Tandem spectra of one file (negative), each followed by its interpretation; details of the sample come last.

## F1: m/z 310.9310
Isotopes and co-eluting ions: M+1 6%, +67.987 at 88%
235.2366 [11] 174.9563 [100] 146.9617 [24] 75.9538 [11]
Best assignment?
Likely inorganic or metal-containing ion. A better scan would help confirm this. Estimated probability 0.78. RT = 38.3 min CE 37.

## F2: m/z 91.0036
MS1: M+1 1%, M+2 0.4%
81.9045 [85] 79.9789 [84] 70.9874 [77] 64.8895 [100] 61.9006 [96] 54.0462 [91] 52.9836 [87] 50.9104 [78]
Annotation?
Likely inorganic or metal-containing ion. Estimated probability 0.65. RT = 38.5 min CE 37.

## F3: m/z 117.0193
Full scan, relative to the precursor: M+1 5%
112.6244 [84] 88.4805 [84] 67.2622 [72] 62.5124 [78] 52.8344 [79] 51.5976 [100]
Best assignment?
Ion formula C4H5O4-; adduct and structure open. A better scan would help confirm this. Much of the strong signal is not assigned to this ion. RT = 38.1 min CE 37.

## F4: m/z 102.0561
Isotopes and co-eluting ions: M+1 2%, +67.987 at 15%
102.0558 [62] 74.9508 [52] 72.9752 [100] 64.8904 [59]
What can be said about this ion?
Ion formula C4H8NO2-; adduct and structure open. Much of the strong signal is not assigned to this ion. RT = 38.5 min CE 37.

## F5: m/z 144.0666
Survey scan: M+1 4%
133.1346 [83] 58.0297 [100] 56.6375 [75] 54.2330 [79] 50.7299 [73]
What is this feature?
Ion formula C6H10NO3-; adduct and structure open. A better scan would help confirm this. Much of the strong signal is not assigned to this ion. RT = 38.6 min CE 37.

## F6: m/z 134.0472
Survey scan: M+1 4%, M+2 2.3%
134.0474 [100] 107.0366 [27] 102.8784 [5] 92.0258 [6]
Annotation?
[M-H]- of C5H5N5; best candidate, uncertain: Adenine, Nc1nc[nH]c2ncnc1-2. Estimated probability 0.50. RT = 38.7 min CE 37.
Peak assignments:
  92.0258 C4H2N3- (loss of CH2N2)
  107.0366 C4H3N4- (loss of HCN)
  134.0474 precursor
Candidates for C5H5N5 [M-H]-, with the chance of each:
  Adenine, Nc1nc[nH]c2ncnc1-2 (0.50)
  1H-Pyrazolo[3,4-d]pyrimidin-4-amine, Nc1ncnc2[nH]ncc12 (0.14)
  something else (0.36)

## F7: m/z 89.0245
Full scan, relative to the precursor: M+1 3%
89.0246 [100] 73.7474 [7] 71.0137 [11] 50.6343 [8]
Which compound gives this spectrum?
Ion formula C3H5O3-; adduct and structure open. A better scan would help confirm this. RT = 38.2 min CE 37.

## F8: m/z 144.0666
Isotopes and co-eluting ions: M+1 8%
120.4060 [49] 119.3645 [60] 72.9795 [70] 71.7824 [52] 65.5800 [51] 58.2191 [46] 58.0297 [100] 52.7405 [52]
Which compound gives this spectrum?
Ion formula C6H10NO3-; adduct and structure open. A better scan would help confirm this. Much of the strong signal is not assigned to this ion. RT = 38.2 min CE 37.

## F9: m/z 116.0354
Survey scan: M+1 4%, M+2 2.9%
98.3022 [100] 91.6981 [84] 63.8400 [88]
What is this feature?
Ion formula C4H6NO3-; adduct and structure open. A better scan would help confirm this. Much of the strong signal is not assigned to this ion. RT = 38.7 min CE 37.

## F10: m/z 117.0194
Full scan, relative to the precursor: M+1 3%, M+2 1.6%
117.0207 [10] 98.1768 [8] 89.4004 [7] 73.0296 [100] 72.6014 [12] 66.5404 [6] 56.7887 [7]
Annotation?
Ion formula C4H5O4-; adduct and structure open. A better scan would help confirm this. Estimated probability 0.97. RT = 38.7 min CE 37.
Peak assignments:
  73.0296 C3H5O2- (loss of CO2)
  117.0207 precursor
Candidates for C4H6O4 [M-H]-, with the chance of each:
  4-hydroxyoxetane-2-carboxylic acid, O=C(O)C1CC(O)O1 (0.12)
  [3-[(2S)-oxiran-2-yl]dioxiran-3-yl]methanol, OCC1(C2CO2)OO1 (0.04)
  Erythronolactone, O=C1OCC(O)C1O (0.04)
  2-acetyloxyacetic acid, CC(=O)OCC(=O)O (0.03)
  something else (0.77)

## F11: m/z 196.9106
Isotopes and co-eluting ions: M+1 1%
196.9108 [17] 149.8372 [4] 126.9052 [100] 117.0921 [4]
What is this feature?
Likely inorganic or metal-containing ion. Estimated probability 0.65. RT = 38.1 min CE 37.

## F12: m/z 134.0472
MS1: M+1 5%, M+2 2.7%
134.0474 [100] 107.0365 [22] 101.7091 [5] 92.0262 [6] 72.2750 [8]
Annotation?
Best structure, with high confidence: Adenine, Nc1nc[nH]c2ncnc1-2 (C5H5N5, [M-H]-). Estimated probability 0.95. RT = 38.3 min CE 37.
Peak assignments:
  92.0262 C4H2N3- (loss of CH2N2)
  107.0365 C4H3N4- (loss of HCN)
  134.0474 precursor
Candidates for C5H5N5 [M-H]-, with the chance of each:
  Adenine, Nc1nc[nH]c2ncnc1-2 (0.95)
  something else (0.05)

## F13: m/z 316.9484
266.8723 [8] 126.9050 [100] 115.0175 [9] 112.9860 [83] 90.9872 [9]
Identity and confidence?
Likely inorganic or metal-containing ion. Estimated probability 0.65. The spectrum may be mixed. RT = 38.2 min CE 37.

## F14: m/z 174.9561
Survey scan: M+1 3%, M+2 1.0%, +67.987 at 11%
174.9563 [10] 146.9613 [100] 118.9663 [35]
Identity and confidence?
Likely inorganic or metal-containing ion. Estimated probability 0.80. RT = 38.3 min CE 37.

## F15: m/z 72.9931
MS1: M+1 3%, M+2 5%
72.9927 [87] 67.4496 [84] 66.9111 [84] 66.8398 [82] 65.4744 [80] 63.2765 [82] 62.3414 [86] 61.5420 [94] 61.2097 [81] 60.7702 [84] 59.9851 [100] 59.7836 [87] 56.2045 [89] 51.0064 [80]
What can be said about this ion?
Ion formula C2HO3-; adduct and structure open. Much of the strong signal is not assigned to this ion. RT = 38.6 min CE 37.

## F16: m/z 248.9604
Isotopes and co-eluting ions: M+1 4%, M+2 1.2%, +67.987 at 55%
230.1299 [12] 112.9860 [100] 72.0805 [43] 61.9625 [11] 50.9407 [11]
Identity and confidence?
Likely inorganic or metal-containing ion. Estimated probability 0.65. RT = 38.3 min CE 37.

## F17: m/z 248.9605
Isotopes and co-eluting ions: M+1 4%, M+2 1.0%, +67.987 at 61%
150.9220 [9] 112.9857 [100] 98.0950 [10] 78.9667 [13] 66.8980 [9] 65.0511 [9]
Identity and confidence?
Likely inorganic or metal-containing ion. Estimated probability 0.65. RT = 38.8 min CE 37.

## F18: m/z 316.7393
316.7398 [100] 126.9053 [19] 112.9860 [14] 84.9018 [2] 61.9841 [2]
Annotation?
Likely inorganic or metal-containing ion. Estimated probability 0.65. RT = 38.1 min CE 37.

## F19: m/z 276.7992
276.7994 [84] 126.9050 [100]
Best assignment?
Likely inorganic or metal-containing ion. Estimated probability 0.65. RT = 38.3 min CE 37.

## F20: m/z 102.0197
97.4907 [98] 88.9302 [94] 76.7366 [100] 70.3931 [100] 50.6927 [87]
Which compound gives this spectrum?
Tentative composition C3H4NO3-. A better scan would help confirm this. Much of the strong signal is not assigned to this ion. The spectrum may be mixed. RT = 38.6 min CE 37.

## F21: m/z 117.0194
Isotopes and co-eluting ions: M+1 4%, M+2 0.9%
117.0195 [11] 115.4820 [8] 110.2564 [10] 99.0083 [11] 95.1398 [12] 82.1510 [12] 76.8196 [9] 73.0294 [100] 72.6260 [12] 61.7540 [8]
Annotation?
C4H5O4-; most likely C4H6O4 as [M-H]-. No structure assigned. Estimated probability 0.99. RT = 38.2 min CE 37.
Peak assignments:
  73.0294 C3H5O2- (loss of CO2)
  99.0083 C4H3O3- (loss of H2O)
  117.0195 precursor
Candidates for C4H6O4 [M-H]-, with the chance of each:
  Succinic acid, O=C(O)CCC(=O)O (0.36)
  something else (0.64)

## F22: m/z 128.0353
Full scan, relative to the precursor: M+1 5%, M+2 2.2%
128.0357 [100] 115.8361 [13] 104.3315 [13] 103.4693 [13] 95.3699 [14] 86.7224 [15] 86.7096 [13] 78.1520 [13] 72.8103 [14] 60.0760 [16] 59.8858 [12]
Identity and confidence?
Ion formula C5H6NO3-; adduct and structure open. A better scan would help confirm this. Much of the strong signal is not assigned to this ion. RT = 38.4 min CE 37.

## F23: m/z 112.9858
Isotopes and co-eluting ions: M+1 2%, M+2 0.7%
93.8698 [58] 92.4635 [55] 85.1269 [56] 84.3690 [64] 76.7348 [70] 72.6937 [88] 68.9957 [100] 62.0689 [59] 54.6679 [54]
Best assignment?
C2F3O2-; most likely C2HF3O2 as [M-H]-. No structure assigned. Much of the strong signal is not assigned to this ion. RT = 38.4 min CE 37.

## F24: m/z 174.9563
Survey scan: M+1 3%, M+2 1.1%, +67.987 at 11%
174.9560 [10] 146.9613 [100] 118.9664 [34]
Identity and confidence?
Likely inorganic or metal-containing ion. Estimated probability 0.80. RT = 38.7 min CE 37.

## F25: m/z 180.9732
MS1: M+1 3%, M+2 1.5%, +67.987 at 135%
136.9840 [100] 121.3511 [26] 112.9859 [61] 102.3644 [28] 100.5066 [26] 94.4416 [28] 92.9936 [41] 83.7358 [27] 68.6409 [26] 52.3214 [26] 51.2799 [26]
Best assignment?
Likely inorganic or metal-containing ion. Estimated probability 0.80. RT = 38.6 min CE 37.

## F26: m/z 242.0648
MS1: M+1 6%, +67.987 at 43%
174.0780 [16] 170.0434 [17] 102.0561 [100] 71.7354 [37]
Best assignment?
C8H13NNaO6-; most likely C7H13NO4 as [M-H+HCOONa]-. No structure assigned. Likely class: Carboxylic acids and derivatives. This ion alone may not settle the call. Estimated probability 0.92. RT = 38.2 min CE 37.
Peak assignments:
  102.0561 C4H8NO2- (loss of C4H5NaO4)
  170.0434 C5H9NNaO4- (loss of C3H4O2)
  174.0780 C7H12NO4- (loss of CHNaO2)

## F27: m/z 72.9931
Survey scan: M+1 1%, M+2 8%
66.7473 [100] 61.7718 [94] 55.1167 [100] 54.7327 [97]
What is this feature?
Tentative composition C2HO3-. This ion alone may not settle the call. Much of the strong signal is not assigned to this ion. RT = 38.1 min CE 37.

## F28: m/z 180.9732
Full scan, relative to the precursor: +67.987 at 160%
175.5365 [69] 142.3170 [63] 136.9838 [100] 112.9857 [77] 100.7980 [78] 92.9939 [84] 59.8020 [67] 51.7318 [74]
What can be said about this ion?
Likely inorganic or metal-containing ion. Estimated probability 0.80. RT = 38.1 min CE 37.

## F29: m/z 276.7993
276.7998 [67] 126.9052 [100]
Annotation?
Likely inorganic or metal-containing ion. Estimated probability 0.65. RT = 38.7 min CE 37.

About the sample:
Species: Mus musculus
Instrument: Thermo Q Exactive Plus Orbitrap
Run details: genotype: wild type; time: 60 min after glutamine; material: primary hepatocytes; treatment: 5 mM glutamine resupply after glutamine-free medium; chromatography: Other; HILICpak VT50 2D column (150 mm x 2.0 mm, 5 µm particle size, Shodex, Japan)
Project: GLS2KO vs WT mouse hepatocytes
Repository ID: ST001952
